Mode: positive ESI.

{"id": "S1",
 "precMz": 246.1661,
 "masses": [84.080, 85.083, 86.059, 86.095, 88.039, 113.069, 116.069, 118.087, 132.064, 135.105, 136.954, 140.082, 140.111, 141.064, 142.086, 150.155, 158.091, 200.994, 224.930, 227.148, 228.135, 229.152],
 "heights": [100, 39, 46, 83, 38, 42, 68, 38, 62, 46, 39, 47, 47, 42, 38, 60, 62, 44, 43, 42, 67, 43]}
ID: Fragments with one fitting formula: 116.069 C5H10NO2+, 86.095 C5H12N+, 86.059 C4H8NO+. Often a marker: 86.095 (leucine or isoleucine immonium); isomers are possible. No confident formula. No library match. Observed at 36 s.

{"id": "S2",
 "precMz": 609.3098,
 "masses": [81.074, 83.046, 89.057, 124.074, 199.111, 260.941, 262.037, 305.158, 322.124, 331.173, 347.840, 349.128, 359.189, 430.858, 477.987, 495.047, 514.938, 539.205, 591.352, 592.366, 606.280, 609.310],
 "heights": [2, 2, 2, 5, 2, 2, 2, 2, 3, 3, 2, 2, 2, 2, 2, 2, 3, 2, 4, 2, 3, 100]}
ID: Best ion formula, uncertain: C26H50NaO14+. This ion alone may not settle the call. Observed at 171 s.

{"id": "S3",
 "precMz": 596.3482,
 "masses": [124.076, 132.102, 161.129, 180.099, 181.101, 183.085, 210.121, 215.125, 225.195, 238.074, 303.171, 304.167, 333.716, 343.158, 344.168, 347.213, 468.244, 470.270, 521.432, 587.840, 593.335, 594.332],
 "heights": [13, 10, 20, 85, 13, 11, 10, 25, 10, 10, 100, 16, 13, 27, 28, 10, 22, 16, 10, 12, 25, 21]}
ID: Fragments with one fitting formula: 132.102 C6H14NO2+. No confident formula. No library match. Observed at 284 s.

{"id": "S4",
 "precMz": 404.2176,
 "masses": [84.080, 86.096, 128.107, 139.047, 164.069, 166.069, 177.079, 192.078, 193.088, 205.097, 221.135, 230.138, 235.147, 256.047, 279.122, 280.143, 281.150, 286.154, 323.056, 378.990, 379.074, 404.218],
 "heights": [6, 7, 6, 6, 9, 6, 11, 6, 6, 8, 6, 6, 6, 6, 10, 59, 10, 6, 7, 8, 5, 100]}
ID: Fragments with one fitting formula: 86.096 C5H12N+, 84.080 C5H10N+. Ranked ion formulas (unconfirmed): C21H30N3O5+, score 0.09; C19H35NO6P+, score 0.09. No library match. Observed at 181 s.

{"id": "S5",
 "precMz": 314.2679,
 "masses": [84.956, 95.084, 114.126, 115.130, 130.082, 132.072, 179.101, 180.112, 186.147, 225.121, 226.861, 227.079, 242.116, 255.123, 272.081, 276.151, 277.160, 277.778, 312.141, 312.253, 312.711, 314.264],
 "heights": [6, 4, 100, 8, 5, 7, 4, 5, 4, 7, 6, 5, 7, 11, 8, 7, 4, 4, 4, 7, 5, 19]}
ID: Best ion formula, uncertain: C18H36NO3+. Confidence 0.75. Observed at 258 s.
Assigned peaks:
314.264 = C18H36NO3+ precursor
114.126 = C7H16N+
95.084 = C7H11+

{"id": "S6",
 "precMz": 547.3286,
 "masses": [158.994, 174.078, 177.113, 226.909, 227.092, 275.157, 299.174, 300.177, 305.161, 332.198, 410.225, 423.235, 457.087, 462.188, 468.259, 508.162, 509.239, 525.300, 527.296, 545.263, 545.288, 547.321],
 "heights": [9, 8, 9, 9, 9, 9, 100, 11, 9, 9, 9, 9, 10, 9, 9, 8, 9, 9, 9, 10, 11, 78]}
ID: Likely formula C32H42N4O4 ([M+H]+, ion C32H43N4O4+). This scan alone may not settle the call. Confidence 0.75. Observed at 247 s.
Assigned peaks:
547.321 = C32H43N4O4+ precursor
468.259 = C30H34N3O2+ (C2H9NO2 lost)
410.225 = C25H32NO4+
332.198 = C23H26NO+

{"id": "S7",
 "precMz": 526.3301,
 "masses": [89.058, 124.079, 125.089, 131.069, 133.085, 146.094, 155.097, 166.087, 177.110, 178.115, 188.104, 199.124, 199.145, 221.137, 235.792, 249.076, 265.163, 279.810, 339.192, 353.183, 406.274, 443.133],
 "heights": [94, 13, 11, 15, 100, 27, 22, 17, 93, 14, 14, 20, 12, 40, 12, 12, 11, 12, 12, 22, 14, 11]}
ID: Fragments with one fitting formula: 89.058 C4H9O2+. Often a marker: 89.058 (polyethylene glycol unit); isomers are possible. No confident formula. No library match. Observed at 230 s.

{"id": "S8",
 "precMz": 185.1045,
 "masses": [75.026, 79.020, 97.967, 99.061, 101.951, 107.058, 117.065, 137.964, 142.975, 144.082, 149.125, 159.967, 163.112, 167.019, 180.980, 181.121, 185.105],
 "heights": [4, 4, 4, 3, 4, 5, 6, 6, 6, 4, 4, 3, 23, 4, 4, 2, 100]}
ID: Precursor loses C6H6 to 107.058. No confident formula. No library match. Observed at 240 s.

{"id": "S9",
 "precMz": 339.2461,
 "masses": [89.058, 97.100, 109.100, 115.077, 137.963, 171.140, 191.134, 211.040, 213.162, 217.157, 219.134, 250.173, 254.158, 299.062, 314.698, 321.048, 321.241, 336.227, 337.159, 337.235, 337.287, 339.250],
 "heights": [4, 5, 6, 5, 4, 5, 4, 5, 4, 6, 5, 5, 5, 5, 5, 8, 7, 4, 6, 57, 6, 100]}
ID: Best ion formula, uncertain: C18H36NaO4+. This scan alone may not settle the call. Observed at 329 s.

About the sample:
Species: Homo sapiens
Mass spectrometer: maXis
Study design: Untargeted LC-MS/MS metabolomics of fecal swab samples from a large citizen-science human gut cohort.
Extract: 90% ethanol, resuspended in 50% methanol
Clinical group: unhealthy (not otherwise specified)
Material: feces
Dataset: AmericanGut3K dataset
